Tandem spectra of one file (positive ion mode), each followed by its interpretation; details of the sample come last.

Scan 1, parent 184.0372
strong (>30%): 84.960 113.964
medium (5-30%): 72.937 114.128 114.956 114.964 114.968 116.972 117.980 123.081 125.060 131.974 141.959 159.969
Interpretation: Likely inorganic or metal-containing ion. Estimated probability 0.80. Eluted at 2.4 min.

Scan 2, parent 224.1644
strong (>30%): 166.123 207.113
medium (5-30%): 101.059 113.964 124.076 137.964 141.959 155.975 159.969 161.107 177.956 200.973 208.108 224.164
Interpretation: The ion is C13H22NO2+. A better scan would help confirm this. Some main peaks are unassigned, so the spectrum may be mixed. Eluted at 1.1 min.

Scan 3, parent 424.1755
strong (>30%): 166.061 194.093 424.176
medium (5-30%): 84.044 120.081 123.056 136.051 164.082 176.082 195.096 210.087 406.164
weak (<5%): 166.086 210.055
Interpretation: Fragments with one fitting formula: 123.056 C6H7N2O+, 120.081 C8H10N+, 84.044 C4H6NO+. No confident formula. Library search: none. Eluted at 2.0 min.

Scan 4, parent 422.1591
strong (>30%): 210.088 [C9H12N3O3+] 422.159 [C19H25ClN5O4+ (precursor)]
medium (5-30%): 136.051 [C6H6N3O+] 164.045 [C7H6N3O2+] 164.082 [C8H10N3O+] 182.056 [C7H8N3O3+] 192.077 [C9H10N3O2+] 211.091
weak (<5%): 72.081 [C4H10N+] 86.096 [C5H12N+] 194.093 [C9H12N3O2+] 253.181 298.016 415.108
Interpretation: [M+H]+ of C19H24ClN5O4; best candidate, uncertain: O=c1n(CCCN2CCN(c3ccc(O)c(Cl)c3)CC2)nc2n1C=CC(O)C2O. Estimated probability 0.61. Eluted at 2.1 min.
Ranked candidates for C19H24ClN5O4 [M+H]+: O=c1n(CCCN2CCN(c3ccc(O)c(Cl)c3)CC2)nc2n1C=CC(O)C2O: 0.61 | not listed: 0.39

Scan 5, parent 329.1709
strong (>30%): 72.081 [C4H10N+] 142.050 [C6H8NO3+ (C9H17NO3 lost)] 171.149 [C9H19N2O+ (C6H6O5 lost)]
medium (5-30%): 86.096 [C5H12N+] 96.044 [C5H6NO+] 143.053 185.165 [C10H21N2O+ (C5H4O5 lost)] 199.144 [C10H19N2O2+ (C5H6O4 lost)]
weak (<5%): 70.065 98.060 124.039 132.102 172.152 231.170
Interpretation: Best ion formula, uncertain: C15H25N2O6+. Estimated probability 0.51. Eluted at 2.5 min.

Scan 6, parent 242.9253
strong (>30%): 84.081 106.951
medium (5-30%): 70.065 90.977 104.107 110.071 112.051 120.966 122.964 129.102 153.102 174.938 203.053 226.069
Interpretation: Probably not a sample metabolite as such: salt cluster ion, C3H3O6Na3K+. Estimated probability 0.97. Eluted at 0.2 min.

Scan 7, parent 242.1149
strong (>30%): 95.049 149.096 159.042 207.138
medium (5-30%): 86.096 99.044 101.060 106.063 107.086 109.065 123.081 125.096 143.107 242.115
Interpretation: Fragments with one fitting formula: 149.096 C10H13O+, 143.107 C8H15O2+, 125.096 C8H13O+, 123.081 C8H11O+, 109.065 C7H9O+, 107.086 C8H11+, 101.060 C5H9O2+, 99.044 C5H7O2+, 95.049 C6H7O+, 86.096 C5H12N+. Possible markers: 86.096 (leucine or isoleucine immonium). No confident formula. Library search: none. Eluted at 2.4 min.

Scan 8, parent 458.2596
strong (>30%): 155.070 [C8H11O3+]
medium (5-30%): 70.065 81.034 [C5H5O+] 86.097 95.049 [C6H7O+] 99.044 [C5H7O2+] 111.044 [C6H7O2+] 125.060 [C7H9O2+] 127.039 [C6H7O3+] 129.102 141.055 [C7H9O3+] 156.074 173.081 [C8H13O4+] 205.107 [C9H17O5+]
Interpretation: Likely formula C19H36O11 ([M+NH4]+, ion C19H40NO11+). Estimated probability 0.87. Eluted at 2.2 min.
Ranked candidates for C19H36O11 [M+NH4]+: COCC1OC(OC2(COC)OC(CO)C(OC)C2OC)C(OC)C(OC)C1OC: 0.18 | COCC1OC(O)C(OC)C(OC)C1OC1OC(COC)C(OC)C(OC)C1OC: 0.10 | COCC1OC(OC2C(COC)OC(OC)C(OC)C2OC)C(OC)C(OC)C1O: 0.06 | COCC1OC(COC)(OC2OC(OC)C(OC)C(OC)C2OC)C(OC)C1OC: 0.05 | COCC1OC(COC)(OC2OC(CO)C(OC)C(OC)C2OC)C(OC)C1OC: 0.05 | not listed: 0.56

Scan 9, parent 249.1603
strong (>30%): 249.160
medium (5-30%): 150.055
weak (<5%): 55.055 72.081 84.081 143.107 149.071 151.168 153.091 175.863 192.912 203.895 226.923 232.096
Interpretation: Fragments with one fitting formula: 153.091 C9H13O2+, 143.107 C8H15O2+, 84.081 C5H10N+, 72.081 C4H10N+, 55.055 C4H7+. Possible markers: 84.081 (lysine or pipecolate immonium). Formula candidates: C14H21N2O2+ 0.18. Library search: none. Eluted at 2.1 min.

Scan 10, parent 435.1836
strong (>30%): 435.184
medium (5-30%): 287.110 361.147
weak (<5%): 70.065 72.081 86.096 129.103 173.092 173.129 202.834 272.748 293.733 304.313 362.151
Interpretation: Fragments with one fitting formula: 173.129 C8H17N2O2+, 173.092 C7H13N2O3+, 129.103 C6H13N2O+, 86.096 C5H12N+, 72.081 C4H10N+, 70.065 C4H8N+. No confident formula. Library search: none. Eluted at 2.2 min.

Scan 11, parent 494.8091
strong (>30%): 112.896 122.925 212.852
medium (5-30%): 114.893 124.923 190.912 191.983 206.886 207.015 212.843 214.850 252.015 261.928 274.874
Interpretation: Likely inorganic or metal-containing ion. Estimated probability 0.65. Eluted at 0.2 min.

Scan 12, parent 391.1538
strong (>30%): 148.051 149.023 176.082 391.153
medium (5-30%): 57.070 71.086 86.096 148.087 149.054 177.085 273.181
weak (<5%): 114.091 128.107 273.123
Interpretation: Fragments with one fitting formula: 148.087 C8H10N3+, 86.096 C5H12N+, 71.086 C5H11+, 57.070 C4H9+. No confident formula. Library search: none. Eluted at 2.6 min.

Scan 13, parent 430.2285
strong (>30%): 155.070 [C8H11O3+]
medium (5-30%): 70.065 72.081 81.034 [C5H5O+] 84.081 86.096 95.049 [C6H7O+] 99.044 [C5H7O2+] 120.081 125.060 [C7H9O2+] 127.076 [C7H11O2+] 136.076 156.073 173.081 [C8H13O4+]
Interpretation: Best ion formula, uncertain: C17H36NO11+. A better scan would help confirm this. Estimated probability 0.90. Eluted at 2.3 min.

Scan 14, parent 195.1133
strong (>30%): 195.113 [C10H15N2O2+ (precursor)]
medium (5-30%): 89.060 95.060 [C5H7N2+ (C5H8O2 lost)] 96.044 [C5H6NO+ (C5H9NO lost)] 101.060 [C5H9O2+ (C5H6N2 lost)] 131.951 133.076 [C8H9N2+ (C2H6O2 lost)] 149.962 154.942 172.952 172.978 177.103 [C10H13N2O+ (H2O lost)] 178.086 [C10H12NO2+ (NH3 lost)]
weak (<5%): 133.086
Interpretation: Best ion formula, uncertain: C10H15N2O2+. Estimated probability 0.59. Eluted at 0.7 min.

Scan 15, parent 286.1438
strong (>30%): 186.091 [C12H12NO+ (C5H8O2 lost)] 286.144 [C17H20NO3+ (precursor)]
medium (5-30%): 55.055 [C4H7+] 70.065 [C4H8N+] 72.081 [C4H10N+] 86.097 [C5H12N+] 101.060 [C5H9O2+ (C12H11NO lost)] 116.071 [C5H10NO2+ (C12H10O lost)] 129.102 143.118 150.092 [C9H12NO+ (C8H8O2 lost)] 168.102 [C9H14NO2+ (C8H6O lost)] 187.095 242.175
Interpretation: Best ion formula, uncertain: C17H20NO3+. Estimated probability 0.79. Eluted at 2.3 min.

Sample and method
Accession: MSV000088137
